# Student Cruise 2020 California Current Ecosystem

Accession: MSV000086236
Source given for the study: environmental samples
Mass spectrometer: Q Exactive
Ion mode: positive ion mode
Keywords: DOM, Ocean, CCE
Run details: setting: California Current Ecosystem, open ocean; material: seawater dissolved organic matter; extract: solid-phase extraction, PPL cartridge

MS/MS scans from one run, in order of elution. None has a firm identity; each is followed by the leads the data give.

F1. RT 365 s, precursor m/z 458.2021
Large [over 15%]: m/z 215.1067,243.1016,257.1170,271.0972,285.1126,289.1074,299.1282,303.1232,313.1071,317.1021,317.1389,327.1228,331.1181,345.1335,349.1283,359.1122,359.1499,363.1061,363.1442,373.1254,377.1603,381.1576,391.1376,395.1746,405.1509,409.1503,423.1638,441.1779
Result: Ion C21H32NO10+, likely [M+NH4]+ of C21H28O10; structure open. (p = 0.97).
Annotated peaks: 441.1779: C21H29O10+ (NH3 lost); 409.1503: C20H25O9+ (CH7NO lost); 377.1603: C20H25O7+ (CH7NO3 lost); 363.1442: C19H23O7+ (C2H9NO3 lost); 359.1499: C20H23O6+ (CH9NO4 lost); 349.1283: C18H21O7+; 345.1335: C19H21O6+; 331.1181: C18H19O6+; 327.1228: C19H19O5+; 317.1389: C18H21O5+; 313.1071: C18H17O5+; 299.1282: C18H19O4+; 243.1016: C15H15O3+; 215.1067: C14H15O2+

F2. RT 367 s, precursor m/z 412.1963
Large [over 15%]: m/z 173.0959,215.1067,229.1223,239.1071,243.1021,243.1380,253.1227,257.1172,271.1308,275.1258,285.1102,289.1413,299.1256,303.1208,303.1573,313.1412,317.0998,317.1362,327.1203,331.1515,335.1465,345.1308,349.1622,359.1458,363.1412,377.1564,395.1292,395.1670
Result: Composition C20H30NO8+; not identified further. This scan alone may not settle the call.

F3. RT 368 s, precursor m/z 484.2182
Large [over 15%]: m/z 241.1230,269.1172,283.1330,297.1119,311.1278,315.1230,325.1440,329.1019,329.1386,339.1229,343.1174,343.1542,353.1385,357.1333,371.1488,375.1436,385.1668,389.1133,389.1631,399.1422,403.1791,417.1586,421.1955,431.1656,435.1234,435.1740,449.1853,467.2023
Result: Composition C23H34NO10+; not identified further.

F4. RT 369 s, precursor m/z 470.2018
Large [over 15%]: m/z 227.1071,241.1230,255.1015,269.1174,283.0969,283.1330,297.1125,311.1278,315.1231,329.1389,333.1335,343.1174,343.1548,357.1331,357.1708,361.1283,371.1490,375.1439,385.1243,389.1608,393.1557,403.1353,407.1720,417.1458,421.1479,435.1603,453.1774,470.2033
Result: Ion C22H32NO10+, likely [M+NH4]+ of C22H28O10; structure open. (p = 0.98).
Annotated peaks: 470.2033: precursor; 453.1774: C22H29O10+ (NH3 lost); 407.1720: C21H27O8+ (CH5NO2 lost); 393.1557: C20H25O8+ (C2H7NO2 lost); 389.1608: C21H25O7+ (CH7NO3 lost); 375.1439: C20H23O7+ (C2H9NO3 lost); 371.1490: C21H23O6+ (CH9NO4 lost); 361.1283: C19H21O7+; 357.1708: C21H25O5+; 357.1331: C20H21O6+; 343.1548: C20H23O5+; 343.1174: C19H19O6+; 333.1335: C18H21O6+; 329.1389: C19H21O5+; 311.1278: C19H19O4+; 255.1015: C16H15O3+; 241.1230: C16H17O2+; 227.1071: C15H15O2+

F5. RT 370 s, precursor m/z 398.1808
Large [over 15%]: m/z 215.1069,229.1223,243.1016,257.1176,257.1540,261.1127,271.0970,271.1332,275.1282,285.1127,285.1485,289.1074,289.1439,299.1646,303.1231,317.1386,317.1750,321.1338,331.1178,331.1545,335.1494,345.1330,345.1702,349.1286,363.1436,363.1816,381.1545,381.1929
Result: Composition C19H28NO8+; not identified further. (p = 1.00).
Annotated peaks: 381.1545: C19H25O8+ (NH3 lost); 349.1286: C18H21O7+ (CH7NO lost); 335.1494: C18H23O6+ (CH5NO2 lost); 331.1178: C18H19O6+ (CH9NO2 lost); 321.1338: C17H21O6+ (C2H7NO2 lost); 317.1386: C18H21O5+ (CH7NO3 lost); 303.1231: C17H19O5+ (C2H9NO3 lost); 289.1439: C17H21O4+; 289.1074: C16H17O5+; 285.1485: C18H21O3+; 285.1127: C17H17O4+; 275.1282: C16H19O4+; 271.1332: C17H19O3+; 271.0970: C16H15O4+; 261.1127: C15H17O4+; 257.1540: C17H21O2+; 257.1176: C16H17O3+; 229.1223: C15H17O2+; 215.1069: C14H15O2+

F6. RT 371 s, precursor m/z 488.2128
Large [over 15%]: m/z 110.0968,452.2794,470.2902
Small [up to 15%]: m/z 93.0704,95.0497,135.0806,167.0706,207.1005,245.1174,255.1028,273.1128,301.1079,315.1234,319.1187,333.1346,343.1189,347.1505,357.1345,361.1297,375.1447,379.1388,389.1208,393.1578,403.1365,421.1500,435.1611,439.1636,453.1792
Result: Best ion formula, uncertain: C22H34NO11+. (p = 0.64).
Annotated peaks: 421.1500: C21H25O9+ (CH9NO2 lost); 379.1388: C19H23O8+; 375.1447: C20H23O7+; 361.1297: C19H21O7+; 357.1345: C20H21O6+; 347.1505: C19H23O6+; 343.1189: C19H19O6+; 255.1028: C16H15O3+; 245.1174: C15H17O3+; 167.0706: C9H11O3+; 135.0806: C9H11O+; 95.0497: C6H7O+; 93.0704: C7H9+

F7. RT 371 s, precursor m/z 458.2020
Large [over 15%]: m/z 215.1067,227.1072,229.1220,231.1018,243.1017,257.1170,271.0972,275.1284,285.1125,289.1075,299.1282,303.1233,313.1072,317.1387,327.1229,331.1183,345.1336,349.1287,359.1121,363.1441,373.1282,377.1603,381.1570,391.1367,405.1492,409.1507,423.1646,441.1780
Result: Ion C21H32NO10+, likely [M+NH4]+ of C21H28O10; structure open. (p = 0.98).
Annotated peaks: 441.1780: C21H29O10+ (NH3 lost); 409.1507: C20H25O9+ (CH7NO lost); 377.1603: C20H25O7+ (CH7NO3 lost); 373.1282: C20H21O7+ (CH11NO3 lost); 363.1441: C19H23O7+ (C2H9NO3 lost); 349.1287: C18H21O7+; 345.1336: C19H21O6+; 331.1183: C18H19O6+; 327.1229: C19H19O5+; 317.1387: C18H21O5+; 313.1072: C18H17O5+; 299.1282: C18H19O4+; 275.1284: C16H19O4+; 243.1017: C15H15O3+; 231.1018: C14H15O3+; 227.1072: C15H15O2+; 215.1067: C14H15O2+

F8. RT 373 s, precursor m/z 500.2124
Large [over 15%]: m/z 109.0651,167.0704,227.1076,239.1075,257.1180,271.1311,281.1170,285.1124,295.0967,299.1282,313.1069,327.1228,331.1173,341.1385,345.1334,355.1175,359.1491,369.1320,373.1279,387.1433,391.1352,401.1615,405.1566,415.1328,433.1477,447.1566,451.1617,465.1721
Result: Ion C23H34NO11+, likely [M+NH4]+ of C23H30O11; structure open.

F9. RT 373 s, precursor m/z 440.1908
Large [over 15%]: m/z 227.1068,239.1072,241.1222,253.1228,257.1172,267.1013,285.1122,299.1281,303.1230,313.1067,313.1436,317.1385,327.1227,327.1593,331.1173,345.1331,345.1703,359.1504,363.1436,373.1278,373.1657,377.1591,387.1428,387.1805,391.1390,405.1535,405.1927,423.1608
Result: Composition C21H30NO9+; not identified further. (p = 0.99).
Annotated peaks: 391.1390: C20H23O8+ (CH7NO lost); 363.1436: C19H23O7+ (C2H7NO2 lost); 359.1504: C20H23O6+ (CH7NO3 lost); 345.1703: C20H25O5+ (CH5NO4 lost); 345.1331: C19H21O6+ (C2H9NO3 lost); 327.1593: C20H23O4+; 327.1227: C19H19O5+; 317.1385: C18H21O5+; 313.1436: C19H21O4+; 303.1230: C17H19O5+; 299.1281: C18H19O4+; 257.1172: C16H17O3+; 241.1222: C16H17O2+; 239.1072: C16H15O2+; 227.1068: C15H15O2+

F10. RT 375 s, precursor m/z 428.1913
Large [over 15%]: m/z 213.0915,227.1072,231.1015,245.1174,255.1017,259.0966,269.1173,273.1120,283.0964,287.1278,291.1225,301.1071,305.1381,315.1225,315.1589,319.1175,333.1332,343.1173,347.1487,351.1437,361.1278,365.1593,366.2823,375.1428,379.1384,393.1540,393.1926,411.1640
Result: Ion C20H30NO9+, likely [M+NH4]+ of C20H26O9; structure open. (p = 0.94).
Annotated peaks: 365.1593: C19H25O7+ (CH5NO2 lost); 351.1437: C18H23O7+ (C2H7NO2 lost); 347.1487: C19H23O6+ (CH7NO3 lost); 333.1332: C18H21O6+ (C2H9NO3 lost); 319.1175: C17H19O6+; 315.1589: C19H23O4+; 301.1071: C17H17O5+; 291.1225: C16H19O5+; 287.1278: C17H19O4+; 283.0964: C17H15O4+; 269.1173: C17H17O3+; 245.1174: C15H17O3+; 231.1015: C14H15O3+; 227.1072: C15H15O2+; 213.0915: C14H13O2+

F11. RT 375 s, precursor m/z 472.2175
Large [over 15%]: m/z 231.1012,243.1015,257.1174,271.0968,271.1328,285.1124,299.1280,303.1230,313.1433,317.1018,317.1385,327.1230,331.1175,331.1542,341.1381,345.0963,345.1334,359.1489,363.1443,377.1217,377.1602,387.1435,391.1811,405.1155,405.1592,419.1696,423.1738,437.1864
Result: Ion C22H34NO10+, likely [M+NH4]+ of C22H30O10; structure open.

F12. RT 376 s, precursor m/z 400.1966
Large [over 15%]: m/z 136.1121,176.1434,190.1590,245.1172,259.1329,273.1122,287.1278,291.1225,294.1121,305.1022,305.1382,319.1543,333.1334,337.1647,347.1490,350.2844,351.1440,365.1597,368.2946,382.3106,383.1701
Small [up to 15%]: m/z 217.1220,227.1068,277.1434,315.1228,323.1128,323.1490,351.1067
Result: Composition C19H30NO8+; not identified further. This scan alone may not settle the call. (p = 0.92).
Annotated peaks: 383.1701: C19H27O8+ (NH3 lost); 365.1597: C19H25O7+ (H2O + NH3 lost); 351.1440: C18H23O7+ (CH7NO lost); 347.1490: C19H23O6+ (2 H2O + NH3 lost); 337.1647: C18H25O6+ (CH5NO2 lost); 333.1334: C18H21O6+ (CH9NO2 lost); 323.1490: C17H23O6+ (C2H7NO2 lost); 323.1128: C16H19O7+ (C3H11NO lost); 319.1543: C18H23O5+ (CH7NO3 lost); 315.1228: C18H19O5+ (CH11NO3 lost); 305.1382: C17H21O5+ (C2H9NO3 lost); 305.1022: C16H17O6+ (C3H13NO2 lost); 287.1278: C17H19O4+; 277.1434: C16H21O4+; 273.1122: C16H17O4+; 259.1329: C16H19O3+; 217.1220: C14H17O2+; 190.1590: C13H20N+; 176.1434: C12H18N+

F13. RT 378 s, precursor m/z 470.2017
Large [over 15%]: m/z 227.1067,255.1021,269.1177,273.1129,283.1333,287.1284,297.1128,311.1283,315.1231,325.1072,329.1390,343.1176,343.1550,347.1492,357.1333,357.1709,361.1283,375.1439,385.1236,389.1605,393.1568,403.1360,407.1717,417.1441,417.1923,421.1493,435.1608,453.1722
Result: Ion C22H32NO10+, likely [M+NH4]+ of C22H28O10; structure open. (p = 0.98).
Annotated peaks: 421.1493: C21H25O9+ (CH7NO lost); 407.1717: C21H27O8+ (CH5NO2 lost); 393.1568: C20H25O8+ (C2H7NO2 lost); 389.1605: C21H25O7+ (CH7NO3 lost); 375.1439: C20H23O7+ (C2H9NO3 lost); 361.1283: C19H21O7+; 357.1709: C21H25O5+; 357.1333: C20H21O6+; 347.1492: C19H23O6+; 343.1550: C20H23O5+; 343.1176: C19H19O6+; 329.1390: C19H21O5+; 325.1072: C19H17O5+; 311.1283: C19H19O4+; 287.1284: C17H19O4+; 273.1129: C16H17O4+; 255.1021: C16H15O3+; 227.1067: C15H15O2+

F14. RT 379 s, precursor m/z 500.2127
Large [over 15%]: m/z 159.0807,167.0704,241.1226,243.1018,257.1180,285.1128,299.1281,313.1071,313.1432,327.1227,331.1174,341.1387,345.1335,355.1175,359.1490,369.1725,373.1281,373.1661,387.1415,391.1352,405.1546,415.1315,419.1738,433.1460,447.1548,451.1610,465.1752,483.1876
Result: Ion C23H34NO11+, likely [M+NH4]+ of C23H30O11; structure open. (p = 0.95).
Annotated peaks: 483.1876: C23H31O11+ (NH3 lost); 465.1752: C23H29O10+ (H2O + NH3 lost); 451.1610: C22H27O10+ (CH7NO lost); 405.1546: C21H25O8+ (C2H9NO3 lost); 373.1661: C21H25O6+; 373.1281: C20H21O7+; 359.1490: C20H23O6+; 355.1175: C20H19O6+; 341.1387: C20H21O5+; 257.1180: C16H17O3+; 243.1018: C15H15O3+; 241.1226: C16H17O2+; 167.0704: C9H11O3+; 159.0807: C11H11O+

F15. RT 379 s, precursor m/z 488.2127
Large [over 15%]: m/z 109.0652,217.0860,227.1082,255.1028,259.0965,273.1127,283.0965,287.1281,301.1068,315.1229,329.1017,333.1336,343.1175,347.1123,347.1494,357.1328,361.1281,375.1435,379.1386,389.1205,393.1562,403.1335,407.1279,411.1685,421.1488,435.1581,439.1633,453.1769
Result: Ion C22H34NO11+, likely [M+NH4]+ of C22H30O11; structure open.
